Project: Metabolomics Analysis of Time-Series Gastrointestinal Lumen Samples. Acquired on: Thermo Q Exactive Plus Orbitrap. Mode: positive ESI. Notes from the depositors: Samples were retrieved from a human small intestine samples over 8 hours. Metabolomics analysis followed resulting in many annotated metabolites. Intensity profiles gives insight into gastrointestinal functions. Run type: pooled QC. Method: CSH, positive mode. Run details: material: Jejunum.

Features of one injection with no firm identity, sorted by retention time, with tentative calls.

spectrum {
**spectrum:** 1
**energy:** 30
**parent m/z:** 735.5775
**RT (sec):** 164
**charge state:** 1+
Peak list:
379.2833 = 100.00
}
Tentative composition C42H80NaO8+. Estimated probability 0.64.

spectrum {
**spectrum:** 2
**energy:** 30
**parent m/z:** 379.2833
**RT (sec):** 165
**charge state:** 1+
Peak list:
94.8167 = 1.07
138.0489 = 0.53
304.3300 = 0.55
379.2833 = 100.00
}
The ion is C21H40NaO4+. This ion alone may not settle the call.

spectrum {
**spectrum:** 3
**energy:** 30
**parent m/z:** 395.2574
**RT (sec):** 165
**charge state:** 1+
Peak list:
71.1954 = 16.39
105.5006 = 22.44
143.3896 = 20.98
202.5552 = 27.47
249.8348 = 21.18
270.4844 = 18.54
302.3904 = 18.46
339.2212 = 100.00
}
The ion is C21H40KO4+. This ion alone may not settle the call. Much of the strong signal is not assigned to this ion.

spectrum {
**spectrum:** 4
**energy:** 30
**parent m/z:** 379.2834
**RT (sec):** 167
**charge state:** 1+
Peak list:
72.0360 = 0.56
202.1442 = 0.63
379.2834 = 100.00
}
The ion is C21H40NaO4+. This ion alone may not settle the call.

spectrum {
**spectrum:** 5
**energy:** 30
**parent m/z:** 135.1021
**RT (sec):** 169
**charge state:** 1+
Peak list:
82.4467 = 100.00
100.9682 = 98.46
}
The ion is C6H15O3+. A better scan would help confirm this. Much of the strong signal is not assigned to this ion.

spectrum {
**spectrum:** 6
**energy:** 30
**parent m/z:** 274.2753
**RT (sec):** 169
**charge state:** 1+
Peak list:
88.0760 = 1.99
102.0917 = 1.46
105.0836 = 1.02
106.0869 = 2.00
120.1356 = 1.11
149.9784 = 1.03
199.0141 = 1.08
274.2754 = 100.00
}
Fragment formulas: 106.0869 C4H12NO2+, 102.0917 C5H12NO+, 88.0760 C4H10NO+. [M+H]+ of C16H35NO2; a weak lead is Lauryldiethanolamine, CCCCCCCCCCCCN(CCO)CCO or something close to it. Estimated probability 0.53.
Possible structures (probability): Palmitic acid, CCCCCCCCCCCCCCCC(=O)O as [M+NH4]+, p=30%; Lauryldiethanolamine, CCCCCCCCCCCCN(CCO)CCO as [M+H]+, p=30%; something else, p=40%

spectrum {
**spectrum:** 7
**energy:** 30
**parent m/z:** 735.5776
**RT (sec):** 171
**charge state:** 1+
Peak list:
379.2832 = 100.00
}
Lipid MG 18:1 (C21H40O4, [2M+Na]+); chains and positions are not fixed. This ion alone may not settle the call. Estimated probability 0.91.

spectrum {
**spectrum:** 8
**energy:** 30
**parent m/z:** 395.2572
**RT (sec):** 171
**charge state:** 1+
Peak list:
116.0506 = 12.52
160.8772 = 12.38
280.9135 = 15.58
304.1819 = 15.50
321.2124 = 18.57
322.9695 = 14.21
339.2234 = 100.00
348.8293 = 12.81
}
The ion is C21H40KO4+. This ion alone may not settle the call. Much of the strong signal is not assigned to this ion.

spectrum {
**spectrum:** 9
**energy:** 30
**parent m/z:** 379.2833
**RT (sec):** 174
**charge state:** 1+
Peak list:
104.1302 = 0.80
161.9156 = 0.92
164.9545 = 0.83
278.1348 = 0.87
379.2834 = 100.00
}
The ion is C21H40NaO4+. This ion alone may not settle the call.

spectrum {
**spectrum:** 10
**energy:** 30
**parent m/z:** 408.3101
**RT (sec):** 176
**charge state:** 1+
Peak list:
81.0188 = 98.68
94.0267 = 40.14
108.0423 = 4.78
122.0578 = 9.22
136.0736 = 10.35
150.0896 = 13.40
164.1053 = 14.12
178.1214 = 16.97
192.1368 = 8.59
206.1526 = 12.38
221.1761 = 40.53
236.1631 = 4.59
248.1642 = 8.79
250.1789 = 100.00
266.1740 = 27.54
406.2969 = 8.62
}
Ranked ion formulas (unconfirmed): C22H43NNaO4+ (90% of fragment height). Top candidate: [M+Na]+ of C22H43NO4. Under C22H43NNaO4+: peaks explained: 266.1740 C13H25NNaO3+, 250.1789 C13H25NNaO2+, 221.1761 C11H25O4+, 178.1214 C9H17NNaO+, 94.0267 C3H5NNaO+, 81.0188 CH5O4+.

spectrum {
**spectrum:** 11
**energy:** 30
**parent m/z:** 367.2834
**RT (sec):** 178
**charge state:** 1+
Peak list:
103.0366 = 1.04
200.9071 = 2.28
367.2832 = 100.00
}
The ion is C20H40NaO4+. This ion alone may not settle the call.

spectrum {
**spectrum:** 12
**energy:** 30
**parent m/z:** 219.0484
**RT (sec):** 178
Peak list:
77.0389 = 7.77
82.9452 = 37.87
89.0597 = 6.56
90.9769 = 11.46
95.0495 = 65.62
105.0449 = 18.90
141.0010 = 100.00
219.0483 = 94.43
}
Fragments: 141.0010 C6H5O2S+, 95.0495 C6H7O+, 77.0389 C6H5+. Likely Diphenylsulfone, O=S(=O)(c1ccccc1)c1ccccc1 (C12H10O2S, [M+H]+). Likely class: Benzene and substituted derivatives. Estimated probability 0.87.
Possible structures for C12H10O2S [M+H]+ (probability): Diphenylsulfone, O=S(=O)(c1ccccc1)c1ccccc1, p=87%; something else, p=13%

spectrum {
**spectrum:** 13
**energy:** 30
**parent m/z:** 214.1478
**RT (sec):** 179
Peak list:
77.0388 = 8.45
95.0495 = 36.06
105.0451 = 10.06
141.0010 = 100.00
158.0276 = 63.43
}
Unassigned. The spectrum may be mixed.

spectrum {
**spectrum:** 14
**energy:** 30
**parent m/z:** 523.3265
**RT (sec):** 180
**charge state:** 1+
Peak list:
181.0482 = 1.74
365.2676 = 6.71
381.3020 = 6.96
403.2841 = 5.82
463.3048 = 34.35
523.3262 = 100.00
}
Assigned ions: 463.3048 C25H44NaO6+, 381.3020 C23H41O4+, 365.2676 C20H38NaO4+. Ion C27H48NaO8+, likely [M+Na]+ of C27H48O8; structure open. Estimated probability 1.00.
Possible structures for C27H48O8 [M+Na]+ (probability): 2,3-diacetyloxypropyl 12-acetyloxyoctadecanoate, CCCCCCC(CCCCCCCCCCC(=O)OCC(COC(C)=O)OC(C)=O)OC(C)=O, p=30%; 1,3-diacetyloxypropan-2-yl 12-acetyloxyoctadecanoate, CCCCCCC(CCCCCCCCCCC(=O)OC(COC(C)=O)COC(C)=O)OC(C)=O, p=13%; CCCCCCCC(CCCCCCCCCC(=O)OCC(COC(C)=O)OC(C)=O)OC(C)=O, p=10%; 2,3-diacetyloxypropyl 10-acetyloxyoctadecanoate, CCCCCCCCC(CCCCCCCCC(=O)OCC(COC(C)=O)OC(C)=O)OC(C)=O, p=5%; 2,3-diacetyloxypropyl 3-acetyloxyoctadecanoate, CCCCCCCCCCCCCCCC(CC(=O)OCC(COC(C)=O)OC(C)=O)OC(C)=O, p=4%; something else, p=38%

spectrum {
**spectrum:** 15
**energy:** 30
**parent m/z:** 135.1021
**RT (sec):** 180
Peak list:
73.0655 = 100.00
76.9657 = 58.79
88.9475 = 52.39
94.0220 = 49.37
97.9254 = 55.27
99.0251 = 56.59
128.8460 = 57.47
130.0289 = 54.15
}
Ion C6H15O3+, likely [M+H]+ of C6H14O3; structure open. Much of the strong signal is not assigned to this ion.

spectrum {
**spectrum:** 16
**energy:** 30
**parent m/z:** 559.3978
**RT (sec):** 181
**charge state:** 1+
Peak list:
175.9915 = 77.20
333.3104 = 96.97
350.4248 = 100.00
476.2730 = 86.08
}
The ion is C29H55N2O8+. This ion alone may not settle the call. Much of the strong signal is not assigned to this ion.

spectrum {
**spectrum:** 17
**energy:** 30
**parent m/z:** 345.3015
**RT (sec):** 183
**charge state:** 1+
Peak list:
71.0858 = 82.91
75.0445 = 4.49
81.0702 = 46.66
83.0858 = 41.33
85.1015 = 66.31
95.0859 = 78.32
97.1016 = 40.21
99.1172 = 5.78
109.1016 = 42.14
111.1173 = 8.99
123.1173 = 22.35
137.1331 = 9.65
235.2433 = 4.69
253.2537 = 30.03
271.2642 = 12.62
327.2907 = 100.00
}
Peaks explained: 327.2907 C20H39O3+, 71.0858 C5H11+. Likely the lipid MG 17:0 (C20H40O4, [M+H]+). Estimated probability 0.76.

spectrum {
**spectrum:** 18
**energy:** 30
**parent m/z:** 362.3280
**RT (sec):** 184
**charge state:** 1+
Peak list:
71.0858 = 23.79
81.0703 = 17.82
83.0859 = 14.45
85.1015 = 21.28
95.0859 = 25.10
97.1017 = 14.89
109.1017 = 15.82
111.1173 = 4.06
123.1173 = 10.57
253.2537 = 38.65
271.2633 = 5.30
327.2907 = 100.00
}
Fragments: 327.2907 C20H39O3+, 253.2537 C17H33O+, 95.0859 C7H11+. Likely the lipid MG 17:0 (C20H40O4, [M+NH4]+). Estimated probability 0.79.

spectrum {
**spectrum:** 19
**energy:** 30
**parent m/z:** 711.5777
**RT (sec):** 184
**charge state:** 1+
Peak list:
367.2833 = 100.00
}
Likely the lipid MG 17:0 (C20H40O4, [2M+Na]+). This ion alone may not settle the call. Estimated probability 0.77.

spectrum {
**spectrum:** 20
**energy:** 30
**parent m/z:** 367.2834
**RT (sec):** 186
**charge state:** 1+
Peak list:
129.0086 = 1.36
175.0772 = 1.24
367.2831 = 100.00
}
The ion is C20H40NaO4+. This ion alone may not settle the call.

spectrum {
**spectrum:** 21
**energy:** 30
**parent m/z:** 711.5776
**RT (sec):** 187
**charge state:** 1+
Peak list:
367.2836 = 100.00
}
Tentatively the lipid MG 17:0 (C20H40O4, [2M+Na]+). This ion alone may not settle the call. Estimated probability 0.50.

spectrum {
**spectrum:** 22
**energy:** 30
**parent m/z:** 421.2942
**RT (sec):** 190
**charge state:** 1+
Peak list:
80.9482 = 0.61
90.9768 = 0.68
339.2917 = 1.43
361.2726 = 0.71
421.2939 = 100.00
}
Tentative composition C23H42NaO5+.
